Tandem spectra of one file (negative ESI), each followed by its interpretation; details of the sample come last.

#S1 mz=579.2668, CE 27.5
m=447.2605;h=100 (C22H39O9- (C4H4O5 lost))
m=59.0139;h=23 (C2H3O2-)
m=71.0139;h=20 (C3H3O2-)
m=285.2073;h=19 (C16H29O4-)
m=101.0246;h=16 (C4H5O3-)
m=89.0246;h=10 (C3H5O3-)
m=85.0296;h=8 (C4H5O2-)
m=113.0246;h=8 (C5H5O3-)
m=417.2498;h=7 (C21H37O8- (C5H6O6 lost))
m=87.0089;h=7 (C3H3O3-)
Annotation: Best ion formula, uncertain: C26H43O14-. (p = 0.88).
Structure candidates for C25H42O12 [M+HCOO]-, most likely first: 3-hydroxy-beta-ionol 3-[glucosyl-(1->6)-glucoside], CC1=C(C=CC(C)O)C(C)(C)CC(OC2OC(COC3OC(CO)C(O)C(O)C3O)C(O)C(O)C2O)C1 0.14; none of these 0.86

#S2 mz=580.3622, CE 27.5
m=281.2488;h=100 (C18H33O2-)
m=506.3258;h=55 (C25H49NO7P- (C3H6O2 lost))
m=59.0138;h=17 (C2H3O2-)
m=78.9591;h=16 (O3P-)
m=224.0694;h=9 (C7H15NO5P-)
m=80.9652;h=5
Annotation: Tentatively the lipid LPC 18:1 (C26H52NO7P, [M+CH3COO]-). (p = 0.58).

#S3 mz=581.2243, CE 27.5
m=59.0138;h=100 (C2H3O2-)
m=329.1396;h=44 (C19H21O5-)
m=341.1395;h=23 (C20H21O5-)
m=314.1160;h=15 (C18H18O5-•)
m=326.1162;h=9
m=311.0928;h=8 (C18H15O5-)
m=269.0825;h=8 (C16H13O4-)
m=299.0922;h=6 (C17H15O5-)
Annotation: Best ion formula, uncertain: C28H37O13-. (p = 0.83).

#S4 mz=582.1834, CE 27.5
m=174.0562;h=100 (C10H8NO2-)
m=59.0138;h=96 (C2H3O2-)
m=323.0985;h=92 (C12H19O10-)
m=125.0246;h=85 (C6H5O3-)
m=130.0664;h=82 (C9H8N-)
m=365.1088;h=65 (C14H21O11-)
m=305.0881;h=38 (C12H17O9-)
m=71.0139;h=31 (C3H3O2-)
m=161.0456;h=30 (C6H9O5-)
m=101.0246;h=25 (C4H5O3-)
Annotation: Best ion formula, uncertain: C26H32NO14-. (p = 0.76).

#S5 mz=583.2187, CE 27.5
m=165.0557;h=100 (C9H9O3-)
m=150.0323;h=98 (C8H6O3-•)
m=195.0663;h=60 (C10H11O4-)
m=369.1342;h=19 (C21H21O6-)
m=357.1346;h=18 (C20H21O6-)
m=149.0245;h=17 (C8H5O3-)
m=122.0375;h=16 (C7H6O2-•)
m=339.0874;h=9 (C19H15O6-)
m=327.0875;h=6 (C18H15O6-)
m=180.0431;h=6
Annotation: Tentatively buddlenol B, COc1cc(C(O)C(CO)Oc2c(OC)cc(C3Oc4c(OC)cc(C=CCO)cc4C3CO)cc2OC)ccc1O or a related isomer (C31H36O11, [M-H]-). (p = 0.51).
Structure candidates for C31H36O11 [M-H]-, most likely first: buddlenol B, COc1cc(C(O)C(CO)Oc2c(OC)cc(C3Oc4c(OC)cc(C=CCO)cc4C3CO)cc2OC)ccc1O 0.35; Ficusesquilignan A, COc1cc(C(O)C(CO)Oc2ccc(C3OCC4C(c5cc(OC)c(O)c(OC)c5)OCC34)cc2OC)ccc1O 0.03; none of these 0.62

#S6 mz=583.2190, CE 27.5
m=165.0558;h=100 (C9H9O3-)
m=150.0324;h=89 (C8H6O3-•)
m=195.0664;h=66 (C10H11O4-)
m=149.0247;h=14 (C8H5O3-)
m=122.0375;h=14 (C7H6O2-•)
m=387.1448;h=13 (C21H23O7- (C10H12O4 lost))
m=357.1351;h=10 (C20H21O6-)
m=61.9884;h=9
m=151.0404;h=7 (C8H7O3-)
m=136.0168;h=7
Annotation: Ion C31H35O11-, likely [M-H]- of C31H36O11; structure open. Likely class: Furanoid lignans. (p = 0.99).
Structure candidates for C31H36O11 [M-H]-, most likely first: Hedyotol C, COc1cc(C(O)C(CO)Oc2c(OC)cc(C3OCC4C(c5ccc(O)c(OC)c5)OCC34)cc2OC)ccc1O 0.08; Ficusesquilignan A, COc1cc(C(O)C(CO)Oc2ccc(C3OCC4C(c5cc(OC)c(O)c(OC)c5)OCC34)cc2OC)ccc1O 0.04; none of these 0.88

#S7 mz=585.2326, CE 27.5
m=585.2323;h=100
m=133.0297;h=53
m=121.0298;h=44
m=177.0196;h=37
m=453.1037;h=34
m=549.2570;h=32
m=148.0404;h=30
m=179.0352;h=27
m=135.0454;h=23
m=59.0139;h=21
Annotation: Tentative formulas, best first: C26H37N2O13- (93% of fragment height). Precursor loses HCl to 549.2570. Fragments with one fitting formula: 59.0139 C2H3O2-.

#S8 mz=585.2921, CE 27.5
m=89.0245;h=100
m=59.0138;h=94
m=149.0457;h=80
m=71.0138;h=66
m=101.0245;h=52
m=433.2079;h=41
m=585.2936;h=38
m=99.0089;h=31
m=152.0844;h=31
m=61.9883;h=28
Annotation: Tentative formulas, best first: C29H45O12- (92% of fragment height). Assuming C29H45O12-: fragment formulas: 433.2079 C20H33O10-, 149.0457 C5H9O5-, 101.0245 C4H5O3-, 99.0089 C4H3O3-, 89.0245 C3H5O3-, 71.0138 C3H3O2-, 59.0138 C2H3O2-.

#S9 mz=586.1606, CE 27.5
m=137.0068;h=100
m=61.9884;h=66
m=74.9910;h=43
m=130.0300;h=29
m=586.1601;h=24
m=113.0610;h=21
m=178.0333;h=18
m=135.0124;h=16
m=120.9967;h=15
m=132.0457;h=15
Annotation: Tentative formulas, best first: C25H32NO13S- (100% of fragment height). Fragments with one fitting formula: 113.0610 C6H9O2-.

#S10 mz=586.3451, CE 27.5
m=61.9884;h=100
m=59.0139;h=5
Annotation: Tentative formulas, best first: C26H52NO13- (95% of fragment height).

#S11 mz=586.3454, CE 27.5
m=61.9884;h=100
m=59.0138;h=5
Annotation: Tentative formulas, best first: C26H52NO13- (100% of fragment height).

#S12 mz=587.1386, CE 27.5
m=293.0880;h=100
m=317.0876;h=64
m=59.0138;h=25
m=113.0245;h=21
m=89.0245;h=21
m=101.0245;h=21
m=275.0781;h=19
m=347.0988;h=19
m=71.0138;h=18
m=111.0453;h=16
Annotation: Tentative formulas, best first: C28H27O14- (98% of fragment height). Fragments with one fitting formula: 113.0245 C5H5O3-, 111.0453 C6H7O2-, 101.0245 C4H5O3-, 89.0245 C3H5O3-, 71.0138 C3H3O2-, 59.0138 C2H3O2-. Often a marker: 113.0245 (hexuronic acid or hexose fragment), 89.0245 (lactate); isomers are possible.

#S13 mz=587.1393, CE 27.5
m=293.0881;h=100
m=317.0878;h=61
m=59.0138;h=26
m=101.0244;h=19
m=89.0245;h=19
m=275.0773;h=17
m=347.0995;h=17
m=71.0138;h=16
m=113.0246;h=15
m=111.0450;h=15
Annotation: Tentative formulas, best first: C28H27O14- (95% of fragment height). If right, neutral C28H28O14, [M-H]-. Assuming C28H27O14-: fragment formulas: 347.0995 C14H19O10-, 317.0878 C13H17O9-, 293.0881 C11H17O9-, 275.0773 C11H15O8-, 113.0246 C5H5O3-, 111.0450 C6H7O2-, 101.0244 C4H5O3-, 89.0245 C3H5O3-, 71.0138 C3H3O2-, 59.0138 C2H3O2-.

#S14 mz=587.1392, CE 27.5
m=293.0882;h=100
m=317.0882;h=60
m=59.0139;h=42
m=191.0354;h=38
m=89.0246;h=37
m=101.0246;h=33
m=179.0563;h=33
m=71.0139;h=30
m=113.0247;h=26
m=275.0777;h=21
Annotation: Tentative formulas, best first: C28H27O14- (96% of fragment height). If right, neutral C28H28O14, [M-H]-. Assuming C28H27O14-: peaks explained: 317.0882 C13H17O9-, 293.0882 C11H17O9-, 275.0777 C11H15O8-, 191.0354 C10H7O4-, 179.0563 C6H11O6-, 113.0247 C5H5O3-, 101.0246 C4H5O3-, 89.0246 C3H5O3-, 71.0139 C3H3O2-, 59.0139 C2H3O2-.

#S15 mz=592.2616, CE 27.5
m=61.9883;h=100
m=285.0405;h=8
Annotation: Tentative formulas, best first: C26H42NO14- (91% of fragment height).

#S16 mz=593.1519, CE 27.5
m=285.0407;h=100 (C15H9O6-)
m=593.1517;h=47 (precursor)
m=284.0332;h=14 (C15H8O6-•)
m=133.0296;h=4 (C8H5O2-)
Annotation: Tentatively Veronicastroside, CC1OC(OC2C(Oc3cc(O)c4c(=O)cc(-c5ccc(O)c(O)c5)oc4c3)OC(CO)C(O)C2O)C(O)C(O)C1O or a related isomer (C27H30O15, [M-H]-). Likely class: Flavonoids. (p = 0.58).
Structure candidates for C27H30O15 [M-H]-, most likely first: Veronicastroside, CC1OC(OC2C(Oc3cc(O)c4c(=O)cc(-c5ccc(O)c(O)c5)oc4c3)OC(CO)C(O)C2O)C(O)C(O)C1O 0.58; none of these 0.42

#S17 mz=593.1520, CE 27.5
m=269.0457;h=100 (C15H9O5-)
m=268.0381;h=5
m=285.0408;h=4 (C15H9O6-)
Annotation: Tentatively Apigenin 7-allosyl-(1->2)-glucoside, O=c1cc(-c2ccc(O)cc2)oc2cc(OC3OC(CO)C(O)C(O)C3OC3OC(CO)C(O)C(O)C3O)cc(O)c12 or a related isomer (C27H30O15, [M-H]-). Likely class: Flavonoids. (p = 0.52).
Structure candidates for C27H30O15 [M-H]-, most likely first: Apigenin 7-allosyl-(1->2)-glucoside, O=c1cc(-c2ccc(O)cc2)oc2cc(OC3OC(CO)C(O)C(O)C3OC3OC(CO)C(O)C(O)C3O)cc(O)c12 0.10; none of these 0.90

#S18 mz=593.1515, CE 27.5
m=285.0406;h=100 (C15H9O6-)
m=593.1519;h=86 (precursor)
m=284.0328;h=69 (C15H8O6-•)
m=255.0300;h=54
m=227.0351;h=30 (C13H7O4-)
m=229.0506;h=12 (C13H9O4-)
m=257.0450;h=8 (C14H9O5-)
m=256.0374;h=6
Annotation: Tentatively kaempferol-3-O-rutinoside, CC1OC(OCC2OC(Oc3c(-c4ccc(O)cc4)oc4cc(O)cc(O)c4c3=O)C(O)C(O)C2O)C(O)C(O)C1O or a related isomer (C27H30O15, [M-H]-). Likely class: Flavonoids. (p = 0.67).
Structure candidates for C27H30O15 [M-H]-, most likely first: kaempferol-3-O-rutinoside, CC1OC(OCC2OC(Oc3c(-c4ccc(O)cc4)oc4cc(O)cc(O)c4c3=O)C(O)C(O)C2O)C(O)C(O)C1O 0.67; Kaempferol-3-O-glucoside-3''-rhamnoside, CC1OC(OC2C(O)C(CO)OC(Oc3c(-c4ccc(O)cc4)oc4cc(O)cc(O)c4c3=O)C2O)C(O)C(O)C1O 0.03; Kaempferol-7-O-neohesperidoside, CC1OC(OC2C(Oc3c(-c4ccc(O)cc4)oc4cc(O)cc(O)c4c3=O)OC(CO)C(O)C2O)C(O)C(O)C1O 0.03; none of these 0.27

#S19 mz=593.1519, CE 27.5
m=285.0406;h=100 (C15H9O6-)
m=59.0139;h=8 (C2H3O2-)
m=61.9883;h=4
Annotation: Tentatively Veronicastroside, CC1OC(OC2C(Oc3cc(O)c4c(=O)cc(-c5ccc(O)c(O)c5)oc4c3)OC(CO)C(O)C2O)C(O)C(O)C1O or a related isomer (C27H30O15, [M-H]-). (p = 0.56).
Structure candidates for C27H30O15 [M-H]-, most likely first: Veronicastroside, CC1OC(OC2C(Oc3cc(O)c4c(=O)cc(-c5ccc(O)c(O)c5)oc4c3)OC(CO)C(O)C2O)C(O)C(O)C1O 0.56; none of these 0.44

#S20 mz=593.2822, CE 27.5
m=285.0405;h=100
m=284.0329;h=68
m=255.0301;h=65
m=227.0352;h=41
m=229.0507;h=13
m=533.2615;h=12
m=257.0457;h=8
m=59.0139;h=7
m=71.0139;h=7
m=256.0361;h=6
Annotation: Tentative formulas, best first: C27H45O14- (94% of fragment height). Assuming C27H45O14-: main product ions: 533.2615 C25H41O12-, 285.0405 C15H9O6-, 257.0457 C14H9O5-, 229.0507 C13H9O4-, 227.0352 C13H7O4-, 71.0139 C3H3O2-, 59.0139 C2H3O2-. Precursor loses C2H4O2 to 533.2615.

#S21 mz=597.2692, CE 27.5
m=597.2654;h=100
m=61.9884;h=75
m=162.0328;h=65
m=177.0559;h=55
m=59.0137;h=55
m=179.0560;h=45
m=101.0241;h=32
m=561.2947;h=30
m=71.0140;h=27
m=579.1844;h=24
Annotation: Precursor loses HCl to 561.2947. Fragments with one fitting formula: 101.0241 C4H5O3-, 71.0140 C3H3O2-, 59.0137 C2H3O2-.

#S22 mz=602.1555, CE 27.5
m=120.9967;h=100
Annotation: Tentative formulas, best first: C25H32NO14S- (94% of fragment height).

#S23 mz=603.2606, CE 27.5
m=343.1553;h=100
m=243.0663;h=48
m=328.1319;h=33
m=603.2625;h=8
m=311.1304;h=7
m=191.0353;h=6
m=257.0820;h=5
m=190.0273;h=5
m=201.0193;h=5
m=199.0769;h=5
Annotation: Tentative formulas, best first: C35H39O9- (97% of fragment height). If right, neutral C35H40O9, [M-H]-. Assuming C35H39O9-: fragments: 343.1553 C20H23O5-, 311.1304 C19H19O4-, 257.0820 C15H13O4-, 243.0663 C14H11O4-, 199.0769 C13H11O2-, 191.0353 C10H7O4-.

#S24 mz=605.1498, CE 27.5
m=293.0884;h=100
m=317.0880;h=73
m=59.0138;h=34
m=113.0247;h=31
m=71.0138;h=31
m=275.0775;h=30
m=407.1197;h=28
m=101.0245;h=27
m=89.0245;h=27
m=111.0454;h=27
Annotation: Tentative formulas, best first: C28H29O15- (100% of fragment height). If right, neutral C28H30O15, [M-H]-. Assuming C28H29O15-: peaks explained: 407.1197 C16H23O12-, 317.0880 C13H17O9-, 293.0884 C11H17O9-, 275.0775 C11H15O8-, 113.0247 C5H5O3-, 111.0454 C6H7O2-, 101.0245 C4H5O3-, 89.0245 C3H5O3-, 71.0138 C3H3O2-, 59.0138 C2H3O2-.

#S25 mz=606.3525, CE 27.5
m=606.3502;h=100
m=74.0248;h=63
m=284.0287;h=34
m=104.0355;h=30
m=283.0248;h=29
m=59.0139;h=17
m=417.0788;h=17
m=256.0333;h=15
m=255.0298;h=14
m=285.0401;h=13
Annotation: Tentative formulas, best first: C28H53N3O9P- (86% of fragment height). Assuming C28H53N3O9P-: peaks explained: 285.0401 C15H9O6-, 104.0355 C3H6NO3-, 74.0248 C2H4NO2-, 59.0139 C2H3O2-.

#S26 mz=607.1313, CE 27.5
m=285.0407;h=100 (C15H9O6-)
m=431.0985;h=45 (C21H19O10- (C6H8O6 lost))
m=113.0246;h=21 (C5H5O3-)
m=85.0296;h=13 (C4H5O2-)
m=71.0139;h=10 (C3H3O2-)
m=59.0139;h=9 (C2H3O2-)
m=175.0250;h=7 (C6H7O6-)
m=255.0300;h=7
m=99.0088;h=5 (C4H3O3-)
m=227.0353;h=5 (C13H7O4-)
Annotation: Tentatively Kaempferol 3-rhamnoside-7-galacturonide, CC1OC(Oc2c(-c3ccc(O)cc3)oc3cc(OC4OC(C(=O)O)C(O)C(O)C4O)cc(O)c3c2=O)C(O)C(O)C1O or a related isomer (C27H28O16, [M-H]-). Likely class: Flavonoids. (p = 0.52).
Structure candidates for C27H28O16 [M-H]-, most likely first: Kaempferol 3-rhamnoside-7-galacturonide, CC1OC(Oc2c(-c3ccc(O)cc3)oc3cc(OC4OC(C(=O)O)C(O)C(O)C4O)cc(O)c3c2=O)C(O)C(O)C1O 0.12; CC1OC(Oc2cc(O)c3c(=O)c(OC4OC(C(=O)O)C(O)C(O)C4O)c(-c4ccc(O)cc4)oc3c2)C(O)C(O)C1O (in silico) 0.06; none of these 0.82

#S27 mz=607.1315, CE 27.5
m=285.0407;h=100 (C15H9O6-)
m=431.0985;h=51 (C21H19O10- (C6H8O6 lost))
m=475.1824;h=28
m=113.0246;h=27 (C5H5O3-)
m=85.0296;h=21 (C4H5O2-)
m=59.0138;h=18 (C2H3O2-)
m=175.0251;h=17 (C6H7O6-)
m=71.0139;h=12 (C3H3O2-)
m=135.0455;h=10 (C8H7O2-)
m=155.1081;h=9 (C9H15O2-)
Annotation: Tentatively Kaempferol 3-rhamnoside-7-galacturonide, CC1OC(Oc2c(-c3ccc(O)cc3)oc3cc(OC4OC(C(=O)O)C(O)C(O)C4O)cc(O)c3c2=O)C(O)C(O)C1O or a related isomer (C27H28O16, [M-H]-). Likely class: Flavonoids. (p = 0.52).
Structure candidates for C27H28O16 [M-H]-, most likely first: Kaempferol 3-rhamnoside-7-galacturonide, CC1OC(Oc2c(-c3ccc(O)cc3)oc3cc(OC4OC(C(=O)O)C(O)C(O)C4O)cc(O)c3c2=O)C(O)C(O)C1O 0.12; CC1OC(Oc2cc(O)c3c(=O)c(OC4OC(C(=O)O)C(O)C(O)C4O)c(-c4ccc(O)cc4)oc3c2)C(O)C(O)C1O (in silico) 0.06; none of these 0.82

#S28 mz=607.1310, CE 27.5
m=445.1355;h=100
m=135.0454;h=83 (C8H7O2-)
m=161.0245;h=52 (C9H5O3-)
m=179.0349;h=43 (C9H7O4-)
m=59.0139;h=29 (C2H3O2-)
m=133.0296;h=18 (C8H5O2-)
m=253.0361;h=14 (C11H9O7-)
m=121.0296;h=12 (C7H5O2-)
m=137.0247;h=11 (C7H5O3-)
m=103.0039;h=11 (C3H3O4-)
Annotation: Best ion formula, uncertain: C27H27O16-. (p = 0.82).

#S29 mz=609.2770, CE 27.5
m=59.0139;h=100 (C2H3O2-)
m=549.2558;h=47 (C25H41O13- (C2H4O2 lost))
m=89.0246;h=38 (C3H5O3-)
m=71.0139;h=32 (C3H3O2-)
m=101.0245;h=21 (C4H5O3-)
m=119.0352;h=19 (C4H7O4-)
m=113.0246;h=14 (C5H5O3-)
m=179.0561;h=14 (C6H11O6-)
m=161.0459;h=9 (C6H9O5-)
m=85.0297;h=5 (C4H5O2-)
Annotation: Ion C27H45O15-, likely [M+CH3COO]- of C25H42O13; structure open. (p = 0.81).

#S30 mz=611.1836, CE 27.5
m=59.0138;h=100 (C2H3O2-)
m=191.0350;h=99 (C10H7O4-)
m=89.0246;h=63 (C3H5O3-)
m=71.0139;h=49 (C3H3O2-)
m=134.0472;h=46
m=179.0561;h=41 (C6H11O6-)
m=335.0476;h=38 (C8H15O14-)
m=113.0247;h=34 (C5H5O3-)
m=279.0208;h=32 (C5H11O13-)
m=395.0675;h=30 (C10H19O16-)
Annotation: Ion C24H35O18-, likely [M+CH3COO]- of C22H32O16; structure open. (p = 0.89).

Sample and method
Study organism: Clematis chinensis
Acquired on: Q Exactive
Title: Reference metabolome of Clematis chinensis, several tissues, redundant spectra removed
